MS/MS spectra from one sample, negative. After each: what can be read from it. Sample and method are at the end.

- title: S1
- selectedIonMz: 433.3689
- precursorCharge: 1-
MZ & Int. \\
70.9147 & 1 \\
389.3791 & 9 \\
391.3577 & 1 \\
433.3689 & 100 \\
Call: Likely formula C28H50O3 ([M-H]-, ion C28H49O3-). Retention 16.0 min. CE 21.5.
Peaks:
- 389.3791 C27H49O- loss of CO2
- 391.3577 C26H47O2- loss of C2H2O
- 433.3689 C28H49O3- precursor

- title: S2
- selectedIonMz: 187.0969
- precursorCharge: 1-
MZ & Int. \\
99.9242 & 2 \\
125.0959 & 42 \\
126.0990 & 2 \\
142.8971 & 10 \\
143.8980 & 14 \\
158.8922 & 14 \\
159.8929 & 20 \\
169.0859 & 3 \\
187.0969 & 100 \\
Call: Reads as inorganic or metal-containing ion. A better scan would help confirm this. Retention 16.0 min. CE 21.5.

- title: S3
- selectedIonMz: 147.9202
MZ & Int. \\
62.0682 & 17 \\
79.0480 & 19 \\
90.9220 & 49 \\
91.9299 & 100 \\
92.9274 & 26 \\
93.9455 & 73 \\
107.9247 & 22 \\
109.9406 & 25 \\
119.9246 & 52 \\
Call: Reads as inorganic or metal-containing ion. Retention 16.0 min. CE 21.5.

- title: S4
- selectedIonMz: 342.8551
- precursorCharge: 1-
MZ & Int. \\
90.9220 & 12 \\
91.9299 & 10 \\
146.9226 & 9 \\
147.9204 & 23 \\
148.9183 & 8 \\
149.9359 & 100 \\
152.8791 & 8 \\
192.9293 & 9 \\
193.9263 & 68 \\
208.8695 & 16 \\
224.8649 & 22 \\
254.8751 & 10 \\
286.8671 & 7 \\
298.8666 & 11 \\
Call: Reads as inorganic or metal-containing ion. Retention 16.1 min. CE 21.5.

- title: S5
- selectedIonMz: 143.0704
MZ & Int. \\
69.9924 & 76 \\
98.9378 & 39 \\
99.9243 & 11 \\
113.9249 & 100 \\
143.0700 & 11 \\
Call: Reads as inorganic or metal-containing ion. A better scan would help confirm this. The spectrum may be mixed. Retention 16.1 min. CE 21.5.

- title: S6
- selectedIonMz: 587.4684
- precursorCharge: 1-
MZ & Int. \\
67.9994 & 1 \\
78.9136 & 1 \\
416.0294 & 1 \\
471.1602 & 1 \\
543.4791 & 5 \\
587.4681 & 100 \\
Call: Ion formula probably C37H63O5-. Retention 16.1 min. CE 21.5.
Peaks:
- 543.4791 C36H63O3- loss of CO2
- 587.4681 C37H63O5- precursor

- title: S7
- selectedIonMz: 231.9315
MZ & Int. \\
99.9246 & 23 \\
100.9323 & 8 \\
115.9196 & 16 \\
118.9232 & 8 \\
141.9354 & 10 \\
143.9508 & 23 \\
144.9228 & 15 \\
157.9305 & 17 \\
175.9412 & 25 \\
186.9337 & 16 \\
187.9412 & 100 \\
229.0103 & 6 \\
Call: Reads as inorganic or metal-containing ion. Retention 16.1 min. CE 21.5.

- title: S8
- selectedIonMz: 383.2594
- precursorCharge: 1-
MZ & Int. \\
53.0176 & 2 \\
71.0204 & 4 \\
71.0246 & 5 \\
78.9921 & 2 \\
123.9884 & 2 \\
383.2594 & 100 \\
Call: Ion formula probably C25H35O3-. A better scan would help confirm this. Retention 16.1 min. CE 21.5.

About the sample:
Species: Solanum lycopersicum
Acquired on: Thermo Q Exactive Plus Orbitrap
Method: C30 reversed phase, negative mode
Extract: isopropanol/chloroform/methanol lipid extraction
Treatment: hypoxia (48 h waterlogging)
Material: roots
Strain: Moneymaker
Project: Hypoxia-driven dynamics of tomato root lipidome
